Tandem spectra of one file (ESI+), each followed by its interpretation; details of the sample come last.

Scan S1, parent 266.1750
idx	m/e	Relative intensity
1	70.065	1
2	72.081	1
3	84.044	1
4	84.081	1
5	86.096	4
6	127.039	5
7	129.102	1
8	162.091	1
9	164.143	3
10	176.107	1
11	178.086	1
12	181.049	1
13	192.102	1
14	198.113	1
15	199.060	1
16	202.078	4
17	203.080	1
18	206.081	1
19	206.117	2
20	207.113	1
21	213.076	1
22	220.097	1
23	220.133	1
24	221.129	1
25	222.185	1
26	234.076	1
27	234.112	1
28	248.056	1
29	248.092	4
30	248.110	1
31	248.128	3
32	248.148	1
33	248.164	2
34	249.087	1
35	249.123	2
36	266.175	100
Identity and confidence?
Ion formula probably C15H24NO3+. Eluted at 128 s.

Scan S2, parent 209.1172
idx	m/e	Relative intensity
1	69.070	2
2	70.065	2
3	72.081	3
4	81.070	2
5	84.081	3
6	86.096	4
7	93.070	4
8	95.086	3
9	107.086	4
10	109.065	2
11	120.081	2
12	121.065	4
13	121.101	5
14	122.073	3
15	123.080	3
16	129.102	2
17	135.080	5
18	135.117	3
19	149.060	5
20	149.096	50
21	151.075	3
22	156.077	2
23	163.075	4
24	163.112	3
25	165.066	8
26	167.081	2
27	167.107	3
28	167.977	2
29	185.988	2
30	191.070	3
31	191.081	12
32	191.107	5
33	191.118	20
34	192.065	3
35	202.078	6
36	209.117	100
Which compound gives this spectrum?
C12H17O3+; most likely C12H16O3 as [M+H]+. No structure assigned. (p = 0.81). Eluted at 129 s.
Assigned peaks: 69.070 = C5H9+; 81.070 = C6H9+; 93.070 = C7H9+; 95.086 = C7H11+; 107.086 = C8H11+; 109.065 = C7H9O+; 121.065 = C8H9O+ (C4H8O2 lost); 135.080 = C9H11O+ (C3H6O2 lost); 135.117 = C10H15+ (C2H2O3 lost); 149.060 = C9H9O2+ (C3H8O lost); 149.096 = C10H13O+ (C2H4O2 lost); 151.075 = C9H11O2+ (C3H6O lost); 163.075 = C10H11O2+ (C2H6O lost); 163.112 = C11H15O+ (CH2O2 lost); 167.107 = C10H15O2+ (C2H2O lost); 191.107 = C12H15O2+ (H2O lost); 209.117 = C12H17O3+ precursor

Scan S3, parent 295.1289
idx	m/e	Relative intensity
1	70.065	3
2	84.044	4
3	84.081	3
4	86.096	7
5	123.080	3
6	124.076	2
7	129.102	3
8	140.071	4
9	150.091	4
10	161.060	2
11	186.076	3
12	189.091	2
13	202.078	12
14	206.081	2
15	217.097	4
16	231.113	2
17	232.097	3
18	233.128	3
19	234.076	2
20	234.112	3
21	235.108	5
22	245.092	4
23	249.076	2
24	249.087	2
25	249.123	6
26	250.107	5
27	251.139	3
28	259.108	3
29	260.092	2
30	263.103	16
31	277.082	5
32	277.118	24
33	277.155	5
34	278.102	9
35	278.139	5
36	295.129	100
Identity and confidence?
C14H19N2O5+; most likely C14H18N2O5 as [M+H]+. No structure assigned. (p = 0.71). Eluted at 131 s.
Structure candidates for C14H18N2O5 [M+H]+, most likely first: NC(=O)CCC(NC(Cc1ccccc1)C(=O)O)C(=O)O (0.07); Aspartame, COC(=O)C(Cc1ccccc1)NC(=O)C(N)CC(=O)O (0.04); other (0.89)
Assigned peaks: 70.065 = C4H8N+; 84.044 = C4H6NO+; 84.081 = C5H10N+; 86.096 = C5H12N+; 124.076 = C7H10NO+; 129.102 = C6H13N2O+; 140.071 = C7H10NO2+; 150.091 = C9H12NO+; 161.060 = C10H9O2+; 186.076 = C8H12NO4+; 189.091 = C12H13O2+; 206.081 = C11H12NO3+ (C3H7NO2 lost); 217.097 = C12H13N2O2+ (C2H6O3 lost); 231.113 = C13H15N2O2+ (CH2O2 + H2O lost); 232.097 = C13H14NO3+ (CH5NO2 lost); 233.128 = C13H17N2O2+ (CH2O3 lost); 234.076 = C12H12NO4+ (C2H7NO lost); 234.112 = C13H16NO3+ (CH3NO2 lost); 235.108 = C12H15N2O3+ (C2H4O2 lost); 245.092 = C13H13N2O3+ (CH6O2 lost); 249.076 = C13H13O5+ (CH6N2 lost); 249.087 = C12H13N2O4+ (C2H6O lost); 249.123 = C13H17N2O3+ (CH2O2 lost); 250.107 = C13H16NO4+ (CH3NO lost); 251.139 = C13H19N2O3+ (CO2 lost); 259.108 = C14H15N2O3+ (2 H2O lost); 260.092 = C14H14NO4+ (H2O + NH3 lost); 263.103 = C13H15N2O4+ (CH4O lost); 277.118 = C14H17N2O4+ (H2O lost); 278.102 = C14H16NO5+ (NH3 lost); 295.129 = C14H19N2O5+ precursor

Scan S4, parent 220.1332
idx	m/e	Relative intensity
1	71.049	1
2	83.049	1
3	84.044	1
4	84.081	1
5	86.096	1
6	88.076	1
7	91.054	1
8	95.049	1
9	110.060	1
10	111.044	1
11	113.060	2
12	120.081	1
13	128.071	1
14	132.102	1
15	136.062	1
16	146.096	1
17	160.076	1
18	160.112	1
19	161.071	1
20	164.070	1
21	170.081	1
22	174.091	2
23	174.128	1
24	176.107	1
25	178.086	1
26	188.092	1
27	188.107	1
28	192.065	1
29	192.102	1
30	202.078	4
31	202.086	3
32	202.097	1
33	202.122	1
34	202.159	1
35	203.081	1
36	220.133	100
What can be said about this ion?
Ion formula probably C13H18NO2+. (p = 0.79). Eluted at 131 s.
Assigned peaks: 71.049 = C4H7O+; 83.049 = C5H7O+; 84.044 = C4H6NO+; 84.081 = C5H10N+; 86.096 = C5H12N+; 88.076 = C4H10NO+; 91.054 = C7H7+; 95.049 = C6H7O+; 110.060 = C6H8NO+; 111.044 = C6H7O2+; 113.060 = C6H9O2+; 120.081 = C8H10N+; 128.071 = C6H10NO2+ (C7H8 lost); 132.102 = C6H14NO2+ (C7H4 lost); 146.096 = C10H12N+ (C3H6O2 lost); 160.076 = C10H10NO+ (C3H8O lost); 160.112 = C11H14N+ (C2H4O2 lost); 164.070 = C9H10NO2+ (C4H8 lost); 174.091 = C11H12NO+ (C2H6O lost); 174.128 = C12H16N+ (CH2O2 lost); 176.107 = C11H14NO+ (C2H4O lost); 178.086 = C10H12NO2+ (C3H6 lost); 188.107 = C12H14NO+ (CH4O lost); 192.102 = C11H14NO2+ (C2H4 lost); 202.122 = C13H16NO+ (H2O lost); 220.133 = C13H18NO2+ precursor

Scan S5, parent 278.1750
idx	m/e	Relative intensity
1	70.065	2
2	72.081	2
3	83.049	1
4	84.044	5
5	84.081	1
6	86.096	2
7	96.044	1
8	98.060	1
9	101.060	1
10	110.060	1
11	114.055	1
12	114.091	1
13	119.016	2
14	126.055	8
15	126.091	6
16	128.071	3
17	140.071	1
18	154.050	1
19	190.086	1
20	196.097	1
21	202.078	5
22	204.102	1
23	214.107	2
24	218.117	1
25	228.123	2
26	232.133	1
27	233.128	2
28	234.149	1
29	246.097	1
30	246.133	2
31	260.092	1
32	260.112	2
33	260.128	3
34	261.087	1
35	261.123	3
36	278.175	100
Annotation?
Ion formula probably C16H24NO3+. (p = 0.82). Eluted at 132 s.
Assigned peaks: 70.065 = C4H8N+; 72.081 = C4H10N+; 83.049 = C5H7O+; 84.044 = C4H6NO+; 84.081 = C5H10N+; 86.096 = C5H12N+; 96.044 = C5H6NO+; 98.060 = C5H8NO+; 101.060 = C5H9O2+; 110.060 = C6H8NO+; 114.055 = C5H8NO2+; 114.091 = C6H12NO+; 126.055 = C6H8NO2+; 126.091 = C7H12NO+; 128.071 = C6H10NO2+; 140.071 = C7H10NO2+; 154.050 = C7H8NO3+; 190.086 = C11H12NO2+ (C5H12O lost); 196.097 = C10H14NO3+ (C6H10 lost); 204.102 = C12H14NO2+ (C4H10O lost); 218.117 = C13H16NO2+ (C3H8O lost); 232.133 = C14H18NO2+ (C2H6O lost); 234.149 = C14H20NO2+ (C2H4O lost); 278.175 = C16H24NO3+ precursor

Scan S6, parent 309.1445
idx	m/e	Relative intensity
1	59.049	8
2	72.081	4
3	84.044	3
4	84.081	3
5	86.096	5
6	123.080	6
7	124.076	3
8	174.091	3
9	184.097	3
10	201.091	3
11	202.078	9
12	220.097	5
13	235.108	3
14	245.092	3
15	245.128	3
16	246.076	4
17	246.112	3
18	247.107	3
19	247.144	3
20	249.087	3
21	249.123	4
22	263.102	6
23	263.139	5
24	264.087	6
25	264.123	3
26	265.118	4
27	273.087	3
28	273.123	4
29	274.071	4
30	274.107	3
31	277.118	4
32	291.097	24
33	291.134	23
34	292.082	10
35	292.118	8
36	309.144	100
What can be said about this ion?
Composition C15H21N2O5+; not identified further. (p = 0.98). Eluted at 133 s.
Assigned peaks: 59.049 = C3H7O+; 72.081 = C4H10N+; 84.044 = C4H6NO+; 84.081 = C5H10N+; 86.096 = C5H12N+; 124.076 = C7H10NO+; 174.091 = C11H12NO+; 184.097 = C9H14NO3+; 201.091 = C13H13O2+; 220.097 = C12H14NO3+ (C3H7NO2 lost); 235.108 = C12H15N2O3+ (C3H6O2 lost); 245.092 = C13H13N2O3+ (C2H8O2 lost); 245.128 = C14H17N2O2+ (CH2O2 + H2O lost); 246.076 = C13H12NO4+ (C2H9NO lost); 246.112 = C14H16NO3+ (CH5NO2 lost); 247.107 = C13H15N2O3+ (C2H6O2 lost); 247.144 = C14H19N2O2+ (CH2O3 lost); 249.087 = C12H13N2O4+ (C3H8O lost); 249.123 = C13H17N2O3+ (C2H4O2 lost); 263.102 = C13H15N2O4+ (C2H6O lost); 263.139 = C14H19N2O3+ (CH2O2 lost); 264.087 = C13H14NO5+ (C2H7N lost); 264.123 = C14H18NO4+ (CH3NO lost); 265.118 = C13H17N2O4+ (C2H4O lost); 273.123 = C15H17N2O3+ (2 H2O lost); 274.107 = C15H16NO4+ (H2O + NH3 lost); 277.118 = C14H17N2O4+ (CH4O lost); 291.134 = C15H19N2O4+ (H2O lost); 292.118 = C15H18NO5+ (NH3 lost); 309.144 = C15H21N2O5+ precursor

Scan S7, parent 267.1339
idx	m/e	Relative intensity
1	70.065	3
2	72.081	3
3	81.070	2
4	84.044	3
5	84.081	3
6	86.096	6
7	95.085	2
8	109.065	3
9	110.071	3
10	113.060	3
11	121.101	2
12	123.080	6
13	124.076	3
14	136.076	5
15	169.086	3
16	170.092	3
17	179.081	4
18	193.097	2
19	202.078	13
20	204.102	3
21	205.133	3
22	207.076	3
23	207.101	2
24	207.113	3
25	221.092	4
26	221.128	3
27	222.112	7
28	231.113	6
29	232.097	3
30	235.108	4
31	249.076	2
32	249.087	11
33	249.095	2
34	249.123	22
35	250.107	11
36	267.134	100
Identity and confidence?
Ion formula probably C13H19N2O4+. (p = 0.90). Eluted at 133 s.
Assigned peaks: 70.065 = C4H8N+; 72.081 = C4H10N+; 81.070 = C6H9+; 84.044 = C4H6NO+; 84.081 = C5H10N+; 86.096 = C5H12N+; 95.085 = C7H11+; 109.065 = C7H9O+; 113.060 = C6H9O2+; 124.076 = C7H10NO+; 136.076 = C8H10NO+; 169.086 = C9H13O3+ (C4H6N2O lost); 179.081 = C9H11N2O2+ (C4H8O2 lost); 193.097 = C10H13N2O2+ (C3H6O2 lost); 204.102 = C12H14NO2+ (CH5NO2 lost); 205.133 = C12H17N2O+ (CH2O3 lost); 207.076 = C10H11N2O3+ (C3H8O lost); 207.101 = C12H15O3+ (CH4N2O lost); 207.113 = C11H15N2O2+ (C2H4O2 lost); 221.092 = C11H13N2O3+ (C2H6O lost); 221.128 = C12H17N2O2+ (CH2O2 lost); 222.112 = C12H16NO3+ (CH3NO lost); 231.113 = C13H15N2O2+ (2 H2O lost); 232.097 = C13H14NO3+ (H2O + NH3 lost); 235.108 = C12H15N2O3+ (CH4O lost); 249.123 = C13H17N2O3+ (H2O lost); 250.107 = C13H16NO4+ (NH3 lost); 267.134 = C13H19N2O4+ precursor

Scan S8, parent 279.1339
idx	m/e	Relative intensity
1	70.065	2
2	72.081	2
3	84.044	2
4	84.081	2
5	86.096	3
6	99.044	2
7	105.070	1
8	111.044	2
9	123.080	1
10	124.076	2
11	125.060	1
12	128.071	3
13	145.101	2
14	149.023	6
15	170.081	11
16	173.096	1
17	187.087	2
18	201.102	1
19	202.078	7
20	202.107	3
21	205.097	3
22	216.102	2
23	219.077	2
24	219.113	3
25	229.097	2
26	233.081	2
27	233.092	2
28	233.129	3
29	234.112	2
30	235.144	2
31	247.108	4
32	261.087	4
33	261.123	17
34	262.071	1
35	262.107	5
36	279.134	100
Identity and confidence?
C14H19N2O4+; most likely C14H18N2O4 as [M+H]+. No structure assigned. (p = 0.79). Eluted at 136 s.
Assigned peaks: 70.065 = C4H8N+; 72.081 = C4H10N+; 84.044 = C4H6NO+; 84.081 = C5H10N+; 86.096 = C5H12N+; 99.044 = C5H7O2+; 105.070 = C8H9+; 111.044 = C6H7O2+; 124.076 = C7H10NO+; 125.060 = C7H9O2+; 128.071 = C6H10NO2+; 145.101 = C11H13+; 149.023 = C8H5O3+; 170.081 = C8H12NO3+; 173.096 = C12H13O+; 187.087 = C11H11N2O+ (C3H8O3 lost); 201.102 = C12H13N2O+ (C2H6O3 lost); 202.107 = C9H16NO4+ (C5H3N lost); 205.097 = C11H13N2O2+ (C3H6O2 lost); 216.102 = C13H14NO2+ (CH5NO2 lost); 219.077 = C11H11N2O3+ (C3H8O lost); 219.113 = C12H15N2O2+ (C2H4O2 lost); 229.097 = C13H13N2O2+ (CH6O2 lost); 233.081 = C13H13O4+ (CH6N2 lost); 233.092 = C12H13N2O3+ (C2H6O lost); 233.129 = C13H17N2O2+ (CH2O2 lost); 234.112 = C13H16NO3+ (CH3NO lost); 235.144 = C13H19N2O2+ (CO2 lost); 247.108 = C13H15N2O3+ (CH4O lost); 261.123 = C14H17N2O3+ (H2O lost); 262.107 = C14H16NO4+ (NH3 lost); 279.134 = C14H19N2O4+ precursor

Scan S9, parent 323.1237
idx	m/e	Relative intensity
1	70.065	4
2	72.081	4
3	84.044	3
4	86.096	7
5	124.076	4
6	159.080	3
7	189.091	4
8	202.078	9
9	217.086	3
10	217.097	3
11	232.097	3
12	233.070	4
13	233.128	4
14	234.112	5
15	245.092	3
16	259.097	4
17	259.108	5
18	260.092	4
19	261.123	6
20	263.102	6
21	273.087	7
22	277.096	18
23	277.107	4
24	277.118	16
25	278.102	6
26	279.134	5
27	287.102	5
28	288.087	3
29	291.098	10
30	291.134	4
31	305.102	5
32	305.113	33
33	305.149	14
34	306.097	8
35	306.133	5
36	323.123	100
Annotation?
Ion formula probably C15H19N2O6+. (p = 0.88). Eluted at 137 s.
Assigned peaks: 70.065 = C4H8N+; 72.081 = C4H10N+; 84.044 = C4H6NO+; 86.096 = C5H12N+; 124.076 = C7H10NO+; 159.080 = C11H11O+; 189.091 = C12H13O2+; 217.086 = C13H13O3+; 217.097 = C12H13N2O2+; 232.097 = C13H14NO3+ (C2H5NO3 lost); 233.128 = C13H17N2O2+ (C2H2O4 lost); 234.112 = C13H16NO3+ (C2H3NO3 lost); 245.092 = C13H13N2O3+ (C2H6O3 lost); 259.108 = C14H15N2O3+ (CH2O2 + H2O lost); 260.092 = C14H14NO4+ (CH5NO2 lost); 261.123 = C14H17N2O3+ (CH2O3 lost); 263.102 = C13H15N2O4+ (C2H4O2 lost); 273.087 = C14H13N2O4+ (CH6O2 lost); 277.118 = C14H17N2O4+ (CH2O2 lost); 279.134 = C14H19N2O4+ (CO2 lost); 287.102 = C15H15N2O4+ (2 H2O lost); 288.087 = C15H14NO5+ (H2O + NH3 lost); 291.098 = C14H15N2O5+ (CH4O lost); 305.113 = C15H17N2O5+ (H2O lost); 306.097 = C15H16NO6+ (NH3 lost); 323.123 = C15H19N2O6+ precursor

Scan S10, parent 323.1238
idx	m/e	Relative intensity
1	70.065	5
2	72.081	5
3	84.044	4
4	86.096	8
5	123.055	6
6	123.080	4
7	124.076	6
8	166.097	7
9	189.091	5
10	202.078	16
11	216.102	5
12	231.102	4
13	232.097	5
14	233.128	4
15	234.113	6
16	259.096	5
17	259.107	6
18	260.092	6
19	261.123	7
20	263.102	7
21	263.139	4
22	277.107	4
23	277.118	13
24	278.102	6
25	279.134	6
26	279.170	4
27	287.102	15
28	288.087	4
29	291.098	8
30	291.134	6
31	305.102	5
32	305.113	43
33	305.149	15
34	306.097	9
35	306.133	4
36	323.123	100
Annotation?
Ion formula probably C15H19N2O6+. (p = 0.88). Eluted at 147 s.
Assigned peaks: 70.065 = C4H8N+; 72.081 = C4H10N+; 84.044 = C4H6NO+; 86.096 = C5H12N+; 123.055 = C6H7N2O+; 124.076 = C7H10NO+; 189.091 = C12H13O2+; 216.102 = C13H14NO2+; 231.102 = C14H15O3+ (CH4N2O3 lost); 232.097 = C13H14NO3+ (C2H5NO3 lost); 233.128 = C13H17N2O2+ (C2H2O4 lost); 234.113 = C13H16NO3+ (C2H3NO3 lost); 259.107 = C14H15N2O3+ (CH2O2 + H2O lost); 260.092 = C14H14NO4+ (CH5NO2 lost); 261.123 = C14H17N2O3+ (CH2O3 lost); 263.102 = C13H15N2O4+ (C2H4O2 lost); 277.118 = C14H17N2O4+ (CH2O2 lost); 278.102 = C14H16NO5+ (CH3NO lost); 279.134 = C14H19N2O4+ (CO2 lost); 287.102 = C15H15N2O4+ (2 H2O lost); 288.087 = C15H14NO5+ (H2O + NH3 lost); 291.098 = C14H15N2O5+ (CH4O lost); 305.113 = C15H17N2O5+ (H2O lost); 306.097 = C15H16NO6+ (NH3 lost); 323.123 = C15H19N2O6+ precursor

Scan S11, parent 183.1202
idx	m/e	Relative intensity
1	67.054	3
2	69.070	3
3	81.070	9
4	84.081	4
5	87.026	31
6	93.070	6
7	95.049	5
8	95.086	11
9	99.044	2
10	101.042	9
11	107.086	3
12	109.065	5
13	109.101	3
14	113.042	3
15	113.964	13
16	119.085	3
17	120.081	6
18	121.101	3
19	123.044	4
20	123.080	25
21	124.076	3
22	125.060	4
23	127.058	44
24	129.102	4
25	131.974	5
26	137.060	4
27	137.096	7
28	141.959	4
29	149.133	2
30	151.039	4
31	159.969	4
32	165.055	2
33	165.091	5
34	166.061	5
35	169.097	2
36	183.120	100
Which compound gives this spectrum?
Losses from the precursor: C4H8 to 127.058. Fragments with one fitting formula: 149.133 C11H17+, 129.102 C6H13N2O+, 109.101 C8H13+, 107.086 C8H11+, 95.086 C7H11+, 93.070 C7H9+, 84.081 C5H10N+, 81.070 C6H9+, 69.070 C5H9+, 67.054 C5H7+. Eluted at 147 s.

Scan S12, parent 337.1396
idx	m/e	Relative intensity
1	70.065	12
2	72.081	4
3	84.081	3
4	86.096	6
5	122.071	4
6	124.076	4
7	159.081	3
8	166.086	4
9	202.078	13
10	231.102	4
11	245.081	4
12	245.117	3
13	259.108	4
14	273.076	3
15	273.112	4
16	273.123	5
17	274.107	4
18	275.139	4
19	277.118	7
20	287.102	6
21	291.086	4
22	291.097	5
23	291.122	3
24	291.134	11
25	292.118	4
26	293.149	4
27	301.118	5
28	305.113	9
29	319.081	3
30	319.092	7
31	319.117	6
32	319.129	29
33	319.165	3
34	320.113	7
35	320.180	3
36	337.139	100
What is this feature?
Composition C16H21N2O6+; not identified further. A better scan would help confirm this. (p = 0.93). Eluted at 151 s.
Structure candidates for C16H20N2O6 [M+H]+, most likely first: Pyriferine C, COc1ccc(C)c(C(=O)C2(C)N=C(O)CCC(N)C(=O)O2)c1O (0.12); other (0.88)
Assigned peaks: 70.065 = C4H8N+; 72.081 = C4H10N+; 84.081 = C5H10N+; 86.096 = C5H12N+; 124.076 = C7H10NO+; 159.081 = C11H11O+; 166.086 = C9H12NO2+; 231.102 = C14H15O3+; 245.081 = C14H13O4+ (C2H8N2O2 lost); 245.117 = C15H17O3+ (CH4N2O3 lost); 259.108 = C14H15N2O3+ (C2H6O3 lost); 273.076 = C15H13O5+ (CH8N2O lost); 273.123 = C15H17N2O3+ (CH2O2 + H2O lost); 274.107 = C15H16NO4+ (CH5NO2 lost); 275.139 = C15H19N2O3+ (CH2O3 lost); 277.118 = C14H17N2O4+ (C2H4O2 lost); 287.102 = C15H15N2O4+ (CH6O2 lost); 291.086 = C15H15O6+ (CH6N2 lost); 291.097 = C14H15N2O5+ (C2H6O lost); 291.134 = C15H19N2O4+ (CH2O2 lost); 292.118 = C15H18NO5+ (CH3NO lost); 293.149 = C15H21N2O4+ (CO2 lost); 301.118 = C16H17N2O4+ (2 H2O lost); 305.113 = C15H17N2O5+ (CH4O lost); 319.129 = C16H19N2O5+ (H2O lost); 320.113 = C16H18NO6+ (NH3 lost); 337.139 = C16H21N2O6+ precursor

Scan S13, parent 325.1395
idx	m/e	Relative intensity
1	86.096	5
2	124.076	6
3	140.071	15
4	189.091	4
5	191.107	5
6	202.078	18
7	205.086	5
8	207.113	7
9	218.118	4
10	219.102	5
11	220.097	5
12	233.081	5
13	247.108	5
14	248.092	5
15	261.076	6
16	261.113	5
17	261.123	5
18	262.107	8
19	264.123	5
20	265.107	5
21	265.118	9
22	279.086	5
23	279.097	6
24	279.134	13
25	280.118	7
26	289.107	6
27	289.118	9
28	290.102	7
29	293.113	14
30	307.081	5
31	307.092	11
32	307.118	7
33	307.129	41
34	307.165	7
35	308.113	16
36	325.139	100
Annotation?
C15H21N2O6+; most likely C15H20N2O6 as [M+H]+. No structure assigned. (p = 0.82). Eluted at 152 s.
Structure candidates for C15H20N2O6 [M+H]+, most likely first: O=C(O)CCCCCN=CC=C1C=C(C(=O)O)NC(C(=O)O)C1 (in silico) (0.05); CC(C)CC(N=CC=C1C=C(C(=O)O)NC(C(=O)O)C1)C(=O)O (0.05); CCC(C)C(N=CC=C1C=C(C(=O)O)NC(C(=O)O)C1)C(=O)O (0.04); NC(CCCCNC1=CC(=O)C(=O)C=C1CCC(=O)O)C(=O)O (0.04); other (0.82)
Assigned peaks: 86.096 = C5H12N+; 124.076 = C7H10NO+; 140.071 = C7H10NO2+; 189.091 = C12H13O2+; 191.107 = C12H15O2+; 205.086 = C12H13O3+; 207.113 = C11H15N2O2+; 218.118 = C13H16NO2+; 219.102 = C13H15O3+; 220.097 = C12H14NO3+; 233.081 = C13H13O4+ (C2H8N2O2 lost); 247.108 = C13H15N2O3+ (C2H6O3 lost); 248.092 = C13H14NO4+ (C2H7NO2 lost); 261.076 = C14H13O5+ (CH8N2O lost); 261.123 = C14H17N2O3+ (CH2O2 + H2O lost); 262.107 = C14H16NO4+ (CH5NO2 lost); 264.123 = C14H18NO4+ (CH3NO2 lost); 265.107 = C14H17O5+ (CH4N2O lost); 265.118 = C13H17N2O4+ (C2H4O2 lost); 279.086 = C14H15O6+ (CH6N2 lost); 279.097 = C13H15N2O5+ (C2H6O lost); 279.134 = C14H19N2O4+ (CH2O2 lost); 280.118 = C14H18NO5+ (CH3NO lost); 289.118 = C15H17N2O4+ (2 H2O lost); 290.102 = C15H16NO5+ (H2O + NH3 lost); 293.113 = C14H17N2O5+ (CH4O lost); 307.129 = C15H19N2O5+ (H2O lost); 308.113 = C15H18NO6+ (NH3 lost); 325.139 = C15H21N2O6+ precursor

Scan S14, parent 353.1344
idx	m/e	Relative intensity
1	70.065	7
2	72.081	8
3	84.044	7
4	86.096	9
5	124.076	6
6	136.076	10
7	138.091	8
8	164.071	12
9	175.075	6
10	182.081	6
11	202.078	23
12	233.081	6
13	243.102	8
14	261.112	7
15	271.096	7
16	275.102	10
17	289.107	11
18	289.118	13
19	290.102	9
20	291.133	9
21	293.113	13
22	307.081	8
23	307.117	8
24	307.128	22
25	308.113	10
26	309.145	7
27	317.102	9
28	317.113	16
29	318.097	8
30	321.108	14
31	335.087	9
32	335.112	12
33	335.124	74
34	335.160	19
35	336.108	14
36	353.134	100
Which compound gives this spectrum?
Ion formula probably C16H21N2O7+. A better scan would help confirm this. (p = 0.89). Eluted at 152 s.
Assigned peaks: 70.065 = C4H8N+; 72.081 = C4H10N+; 84.044 = C4H6NO+; 86.096 = C5H12N+; 124.076 = C7H10NO+; 136.076 = C8H10NO+; 138.091 = C8H12NO+; 164.071 = C9H10NO2+; 175.075 = C11H11O2+; 182.081 = C9H12NO3+; 233.081 = C13H13O4+; 243.102 = C15H15O3+; 261.112 = C15H17O4+ (CH4N2O3 lost); 275.102 = C14H15N2O4+ (C2H6O3 lost); 289.118 = C15H17N2O4+ (CH2O2 + H2O lost); 290.102 = C15H16NO5+ (CH5NO2 lost); 291.133 = C15H19N2O4+ (CH2O3 lost); 293.113 = C14H17N2O5+ (C2H4O2 lost); 307.081 = C15H15O7+ (CH6N2 lost); 307.128 = C15H19N2O5+ (CH2O2 lost); 308.113 = C15H18NO6+ (CH3NO lost); 309.145 = C15H21N2O5+ (CO2 lost); 317.113 = C16H17N2O5+ (2 H2O lost); 318.097 = C16H16NO6+ (H2O + NH3 lost); 321.108 = C15H17N2O6+ (CH4O lost); 335.124 = C16H19N2O6+ (H2O lost); 336.108 = C16H18NO7+ (NH3 lost); 353.134 = C16H21N2O7+ precursor

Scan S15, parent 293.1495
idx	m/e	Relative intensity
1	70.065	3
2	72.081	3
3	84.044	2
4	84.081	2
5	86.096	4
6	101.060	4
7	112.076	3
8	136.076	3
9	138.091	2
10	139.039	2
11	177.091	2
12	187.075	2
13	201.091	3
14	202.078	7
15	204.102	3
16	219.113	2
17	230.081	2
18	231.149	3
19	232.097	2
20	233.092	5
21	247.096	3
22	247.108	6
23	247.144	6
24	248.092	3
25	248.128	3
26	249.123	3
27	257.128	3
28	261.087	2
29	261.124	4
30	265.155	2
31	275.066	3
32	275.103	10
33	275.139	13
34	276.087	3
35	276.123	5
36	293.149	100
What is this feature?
C15H21N2O4+; most likely C15H20N2O4 as [M+H]+. No structure assigned. (p = 0.81). Eluted at 152 s.
Assigned peaks: 70.065 = C4H8N+; 72.081 = C4H10N+; 84.044 = C4H6NO+; 84.081 = C5H10N+; 86.096 = C5H12N+; 101.060 = C5H9O2+; 112.076 = C6H10NO+; 136.076 = C8H10NO+; 138.091 = C8H12NO+; 139.039 = C7H7O3+; 177.091 = C11H13O2+; 187.075 = C12H11O2+; 201.091 = C13H13O2+ (C2H8N2O2 lost); 204.102 = C12H14NO2+ (C3H7NO2 lost); 219.113 = C12H15N2O2+ (C3H6O2 lost); 230.081 = C13H12NO3+ (C2H9NO lost); 231.149 = C14H19N2O+ (CH2O3 lost); 232.097 = C13H14NO3+ (C2H7NO lost); 233.092 = C12H13N2O3+ (C3H8O lost); 247.096 = C14H15O4+ (CH6N2 lost); 247.108 = C13H15N2O3+ (C2H6O lost); 247.144 = C14H19N2O2+ (CH2O2 lost); 248.092 = C13H14NO4+ (C2H7N lost); 248.128 = C14H18NO3+ (CH3NO lost); 249.123 = C13H17N2O3+ (C2H4O lost); 257.128 = C15H17N2O2+ (2 H2O lost); 261.124 = C14H17N2O3+ (CH4O lost); 265.155 = C14H21N2O3+ (CO lost); 275.139 = C15H19N2O3+ (H2O lost); 276.123 = C15H18NO4+ (NH3 lost); 293.149 = C15H21N2O4+ precursor

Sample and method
MS platform: Orbitrap Exploris 120
Preparation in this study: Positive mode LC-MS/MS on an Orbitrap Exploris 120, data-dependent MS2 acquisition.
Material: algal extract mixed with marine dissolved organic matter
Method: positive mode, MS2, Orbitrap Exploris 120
Data set: DOM Interlab LCMS Study - Lab 19
Keywords: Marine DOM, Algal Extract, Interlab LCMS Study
